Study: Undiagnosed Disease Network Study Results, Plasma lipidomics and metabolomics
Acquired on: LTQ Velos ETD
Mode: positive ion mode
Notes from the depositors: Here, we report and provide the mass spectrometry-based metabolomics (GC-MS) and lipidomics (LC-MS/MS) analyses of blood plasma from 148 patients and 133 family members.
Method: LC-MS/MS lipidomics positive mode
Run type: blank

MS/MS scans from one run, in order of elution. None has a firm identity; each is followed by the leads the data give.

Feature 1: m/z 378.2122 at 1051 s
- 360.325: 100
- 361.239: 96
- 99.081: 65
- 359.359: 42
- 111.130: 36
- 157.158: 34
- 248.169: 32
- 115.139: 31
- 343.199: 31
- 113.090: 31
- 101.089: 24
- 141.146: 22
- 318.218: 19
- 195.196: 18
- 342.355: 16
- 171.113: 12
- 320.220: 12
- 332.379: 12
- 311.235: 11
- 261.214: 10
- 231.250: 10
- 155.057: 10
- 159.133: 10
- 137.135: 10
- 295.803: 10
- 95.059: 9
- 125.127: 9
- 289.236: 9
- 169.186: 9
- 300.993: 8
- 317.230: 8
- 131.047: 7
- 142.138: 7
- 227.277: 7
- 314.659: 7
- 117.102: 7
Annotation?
Best ion formula, uncertain: C17H32NO8+. This scan alone may not settle the call. Some main peaks are unassigned, so the spectrum may be mixed.

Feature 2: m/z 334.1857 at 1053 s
- 215.128: 100 "C11H19O4+"
- 97.065: 70 "C6H9O+"
- 99.044: 55 "C5H7O2+"
- 241.272: 40
- 101.059: 38 "C5H9O2+"
- 113.060: 35 "C6H9O2+"
- 115.075: 33 "C6H11O2+"
- 169.086: 27 "C9H13O3+"
- 91.053: 26 "C7H7+"
- 109.065: 25 "C7H9O+"
- 111.080: 22 "C7H11O+"
- 123.080: 21 "C8H11O+"
- 131.070: 21 "C6H11O3+"
- 316.193: 16
- 123.117: 13 "C9H15+"
- 328.200: 13
- 141.091: 12 "C8H13O2+"
- 213.790: 12
- 270.903: 11
- 178.931: 11
- 280.055: 11
- 313.947: 11
Annotation?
Best ion formula, uncertain: C15H28NO7+. The call may need more than this one scan. Confidence 0.82.

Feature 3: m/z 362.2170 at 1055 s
- 345.192: 100 "C17H29O7+"
- 344.171: 29
- 99.085: 20
- 132.153: 16
- 97.066: 14 "C6H9O+"
- 327.201: 14
- 157.125: 13
- 302.122: 12
- 133.155: 11
- 113.051: 10
- 123.144: 10
- 285.163: 9
- 115.088: 9
- 259.170: 9
- 111.013: 7
- 141.058: 6
- 260.188: 6
- 139.125: 6
- 243.155: 6
- 231.274: 5
- 181.131: 5
- 299.180: 5
- 137.115: 4
- 171.169: 4
- 215.173: 4
Best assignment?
Ion C17H32NO7+, likely [M+NH4]+ of C17H28O7; structure open. This scan alone may not settle the call. Confidence 0.75.

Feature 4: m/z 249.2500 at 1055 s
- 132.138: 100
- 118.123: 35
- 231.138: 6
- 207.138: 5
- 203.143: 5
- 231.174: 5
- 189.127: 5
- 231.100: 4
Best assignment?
Not annotated.

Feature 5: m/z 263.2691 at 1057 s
- 132.138: 100 "C7H18NO+"
- 104.992: 5
What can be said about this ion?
Best ion formula, uncertain: C14H35N2O2+. Confidence 0.74.

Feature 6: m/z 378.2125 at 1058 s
- 99.044: 100 "C5H7O2+"
- 115.075: 48 "C6H11O2+"
- 101.060: 46 "C5H9O2+"
- 97.064: 43 "C6H9O+"
- 123.080: 39 "C8H11O+"
- 141.091: 36 "C8H13O2+"
- 142.099: 25
- 95.085: 20 "C7H11+"
- 360.257: 20
- 167.023: 20
- 111.079: 20
- 324.708: 16
- 150.964: 16
- 101.083: 15
- 190.143: 15
- 144.060: 14
- 147.040: 14
- 221.250: 13
Which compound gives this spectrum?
Best ion formula, uncertain: C17H32NO8+. This scan alone may not settle the call. Confidence 0.74.

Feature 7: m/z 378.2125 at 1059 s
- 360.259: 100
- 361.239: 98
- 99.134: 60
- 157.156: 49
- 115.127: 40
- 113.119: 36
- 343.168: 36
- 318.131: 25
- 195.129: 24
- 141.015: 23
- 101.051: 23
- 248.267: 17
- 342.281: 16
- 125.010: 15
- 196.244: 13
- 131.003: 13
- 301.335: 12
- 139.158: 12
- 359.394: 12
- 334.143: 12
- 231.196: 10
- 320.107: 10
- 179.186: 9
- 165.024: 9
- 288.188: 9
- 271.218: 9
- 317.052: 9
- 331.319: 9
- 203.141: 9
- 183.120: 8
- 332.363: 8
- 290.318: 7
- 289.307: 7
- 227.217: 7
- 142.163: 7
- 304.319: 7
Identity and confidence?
Best ion formula, uncertain: C17H32NO8+. This scan alone may not settle the call. Some main peaks are unassigned, so the spectrum may be mixed.

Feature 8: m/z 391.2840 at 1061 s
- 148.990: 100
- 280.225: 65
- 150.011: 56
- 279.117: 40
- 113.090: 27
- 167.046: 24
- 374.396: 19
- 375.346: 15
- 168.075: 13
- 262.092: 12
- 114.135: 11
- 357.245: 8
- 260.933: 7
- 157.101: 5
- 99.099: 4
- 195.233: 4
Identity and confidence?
Ion formula C24H39O4+; adduct and structure open. This scan alone may not settle the call. Some main peaks are unassigned, so the spectrum may be mixed.

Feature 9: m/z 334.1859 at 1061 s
- 215.128: 100 "C11H19O4+"
- 334.191: 56
- 97.065: 35 "C6H9O+"
- 99.044: 33 "C5H7O2+"
- 241.272: 31
- 115.075: 28 "C6H11O2+"
- 101.059: 27 "C5H9O2+"
- 113.060: 26 "C6H9O2+"
- 169.086: 21 "C9H13O3+"
- 109.065: 16 "C7H9O+"
- 119.086: 14 "C9H11+"
- 91.054: 13 "C7H7+"
- 120.089: 12
- 131.071: 12 "C6H11O3+"
- 109.100: 11
- 137.097: 11 "C9H13O+"
- 111.044: 10 "C6H7O2+"
- 124.858: 10
- 99.082: 8
- 322.333: 8
- 99.084: 8
- 162.936: 8
- 93.894: 7
- 148.967: 7
Best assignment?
Best ion formula, uncertain: C15H28NO7+. The call may need more than this one scan. Confidence 0.82.

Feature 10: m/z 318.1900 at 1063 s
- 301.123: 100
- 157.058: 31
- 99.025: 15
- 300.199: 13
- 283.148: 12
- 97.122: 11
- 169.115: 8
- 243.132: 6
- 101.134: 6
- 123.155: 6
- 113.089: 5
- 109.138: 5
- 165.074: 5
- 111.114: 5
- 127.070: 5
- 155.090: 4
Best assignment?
Ion formula C15H28NO6+; adduct and structure open. This scan alone may not settle the call. Some main peaks are unassigned, so the spectrum may be mixed.

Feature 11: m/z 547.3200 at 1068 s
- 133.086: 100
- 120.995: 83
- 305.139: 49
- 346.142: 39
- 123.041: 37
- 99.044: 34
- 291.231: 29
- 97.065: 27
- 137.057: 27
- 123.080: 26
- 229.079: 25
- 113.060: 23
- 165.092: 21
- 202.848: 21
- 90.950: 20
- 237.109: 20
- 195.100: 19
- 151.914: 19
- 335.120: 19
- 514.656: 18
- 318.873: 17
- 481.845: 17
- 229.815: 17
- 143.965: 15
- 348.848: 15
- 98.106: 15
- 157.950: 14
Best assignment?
Small ions: 133.086 C6H13O3+, 123.080 C8H11O+, 113.060 C6H9O2+, 99.044 C5H7O2+, 97.065 C6H9O+. Commonly read as 133.086 (polyethylene glycol unit), though other structures fit.

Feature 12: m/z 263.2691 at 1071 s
- 132.138: 100 "C7H18NO+"
- 104.992: 5
Annotation?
Best ion formula, uncertain: C14H35N2O2+. Confidence 0.74.

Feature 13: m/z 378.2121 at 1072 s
- 99.044: 100 "C5H7O2+"
- 97.065: 81 "C6H9O+"
- 141.091: 54 "C8H13O2+"
- 115.075: 47 "C6H11O2+"
- 123.080: 37 "C8H11O+"
- 101.060: 36 "C5H9O2+"
- 113.060: 35 "C6H9O2+"
- 142.098: 29
- 95.085: 25 "C7H11+"
- 131.070: 24 "C6H11O3+"
- 157.084: 22
- 109.065: 21 "C7H9O+"
- 126.963: 17
- 328.015: 16
- 182.096: 15 "C13H12N+"
Best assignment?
Best ion formula, uncertain: C17H32NO8+. This scan alone may not settle the call. Confidence 0.74.

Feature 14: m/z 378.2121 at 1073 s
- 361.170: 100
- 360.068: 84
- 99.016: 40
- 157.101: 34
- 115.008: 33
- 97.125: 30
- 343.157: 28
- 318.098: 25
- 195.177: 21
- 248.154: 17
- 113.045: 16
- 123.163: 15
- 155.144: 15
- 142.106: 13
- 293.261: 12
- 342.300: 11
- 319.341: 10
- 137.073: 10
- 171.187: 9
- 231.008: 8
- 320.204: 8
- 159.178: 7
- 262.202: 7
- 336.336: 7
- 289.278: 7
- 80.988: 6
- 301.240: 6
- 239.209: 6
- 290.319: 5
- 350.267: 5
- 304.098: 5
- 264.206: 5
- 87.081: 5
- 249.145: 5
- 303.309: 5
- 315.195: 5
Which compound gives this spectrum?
Best ion formula, uncertain: C17H32NO8+. This scan alone may not settle the call. Some main peaks are unassigned, so the spectrum may be mixed.

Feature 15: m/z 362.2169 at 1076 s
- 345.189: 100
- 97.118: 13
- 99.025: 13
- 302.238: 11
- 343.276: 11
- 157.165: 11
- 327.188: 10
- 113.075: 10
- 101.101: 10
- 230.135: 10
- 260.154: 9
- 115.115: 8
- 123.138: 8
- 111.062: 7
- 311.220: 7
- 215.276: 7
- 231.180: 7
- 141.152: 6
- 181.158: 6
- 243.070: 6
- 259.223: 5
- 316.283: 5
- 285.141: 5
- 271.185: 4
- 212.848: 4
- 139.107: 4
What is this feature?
Ion formula C17H32NO7+; adduct and structure open. This scan alone may not settle the call.
